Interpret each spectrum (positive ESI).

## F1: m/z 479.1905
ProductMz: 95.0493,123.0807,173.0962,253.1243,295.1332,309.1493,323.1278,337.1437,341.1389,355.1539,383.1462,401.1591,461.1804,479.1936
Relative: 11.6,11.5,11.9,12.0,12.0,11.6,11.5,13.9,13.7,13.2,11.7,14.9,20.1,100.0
ion: C6H7O+,C8H11O+,C12H13O+,-,C19H19O3+,C20H21O3+,-,C21H21O4+,C20H21O5+,C21H23O5+,-,C22H25O7+ loss of C2H6O3,C24H29O9+ loss of H2O,precursor
Interpretation: Tentative composition C24H31O10+. Observed at 6.4 min.

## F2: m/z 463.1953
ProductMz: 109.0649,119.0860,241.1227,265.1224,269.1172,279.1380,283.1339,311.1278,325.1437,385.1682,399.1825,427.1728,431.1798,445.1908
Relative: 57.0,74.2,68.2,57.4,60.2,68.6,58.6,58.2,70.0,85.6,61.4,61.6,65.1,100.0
ion: C7H9O+,C9H11+,C16H17O2+,C18H17O2+,C17H17O3+,C19H19O2+,C18H19O3+,C19H19O4+,C20H21O4+,-,-,-,-,-
Interpretation: Tentative composition C24H31O9+. This scan alone may not settle the call. Observed at 6.3 min.

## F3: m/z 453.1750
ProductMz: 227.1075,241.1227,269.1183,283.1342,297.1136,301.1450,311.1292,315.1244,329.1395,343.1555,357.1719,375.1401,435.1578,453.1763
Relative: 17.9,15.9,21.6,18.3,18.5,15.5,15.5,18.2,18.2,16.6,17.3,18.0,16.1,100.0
ion: C15H15O2+,C16H17O2+,C17H17O3+,-,-,-,-,-,-,-,-,-,-,precursor
Interpretation: Likely formula C22H28O10 ([M+H]+, ion C22H29O10+). Observed at 6.4 min.

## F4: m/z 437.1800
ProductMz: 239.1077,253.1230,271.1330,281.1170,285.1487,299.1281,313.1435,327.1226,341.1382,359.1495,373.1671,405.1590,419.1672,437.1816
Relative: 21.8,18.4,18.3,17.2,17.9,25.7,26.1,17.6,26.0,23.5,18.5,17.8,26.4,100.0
ion: C16H15O2+,C17H17O2+,C17H19O3+,-,C18H21O3+,C18H19O4+,C19H21O4+,C19H19O5+,C20H21O5+ loss of C2H8O4,C20H23O6+ loss of C2H6O3,-,-,-,precursor
Interpretation: Likely formula C22H28O9 ([M+H]+, ion C22H29O9+). Observed at 6.3 min.

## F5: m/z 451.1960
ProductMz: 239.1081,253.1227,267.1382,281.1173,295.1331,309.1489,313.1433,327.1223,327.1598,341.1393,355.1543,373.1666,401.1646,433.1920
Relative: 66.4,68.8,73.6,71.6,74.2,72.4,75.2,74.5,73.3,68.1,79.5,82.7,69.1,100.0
ion: -,C17H17O2+,C18H19O2+,-,-,C20H21O3+,C19H21O4+,-,C20H23O4+,C20H21O5+,C21H23O5+ loss of C2H8O4,-,-,-
Interpretation: Ion formula C23H31O9+; adduct and structure open. This scan alone may not settle the call. Observed at 6.4 min.

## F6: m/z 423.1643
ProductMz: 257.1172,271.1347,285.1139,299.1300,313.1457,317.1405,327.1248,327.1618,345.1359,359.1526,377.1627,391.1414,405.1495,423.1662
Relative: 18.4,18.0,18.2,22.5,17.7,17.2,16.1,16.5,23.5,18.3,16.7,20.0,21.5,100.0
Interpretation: Tentative composition C21H27O9+. Observed at 6.3 min.

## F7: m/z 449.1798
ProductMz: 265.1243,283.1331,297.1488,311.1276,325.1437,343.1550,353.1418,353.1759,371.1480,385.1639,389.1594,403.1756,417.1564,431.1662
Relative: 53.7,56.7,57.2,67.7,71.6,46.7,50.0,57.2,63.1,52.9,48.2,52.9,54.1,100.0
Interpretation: Likely metal adduct ion. Observed at 6.5 min.

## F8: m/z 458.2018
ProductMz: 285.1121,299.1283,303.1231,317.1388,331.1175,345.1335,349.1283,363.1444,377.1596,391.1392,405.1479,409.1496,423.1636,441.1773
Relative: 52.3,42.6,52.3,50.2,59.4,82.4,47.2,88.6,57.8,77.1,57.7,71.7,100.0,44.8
ion: -,C18H19O4+,-,C18H21O5+,C18H19O6+,C19H21O6+,C18H21O7+,C19H23O7+ loss of C2H9NO3,C20H25O7+ loss of CH7NO3,C20H23O8+ loss of CH9NO2,-,C20H25O9+ loss of CH7NO,-,-
Interpretation: Likely formula C21H28O10 ([M+NH4]+, ion C21H32NO10+). Observed at 6.2 min.

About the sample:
Source given for the study: environmental samples
Instrument: Q Exactive
Run details: material: dissolved organic matter from seawater (PPL extract); setting: Station M; extract: solid phase extraction (PPL), methanol; method: C18 reverse phase, Q Exactive, positive ESI
Study: Lab ETNP 2017 and 2018
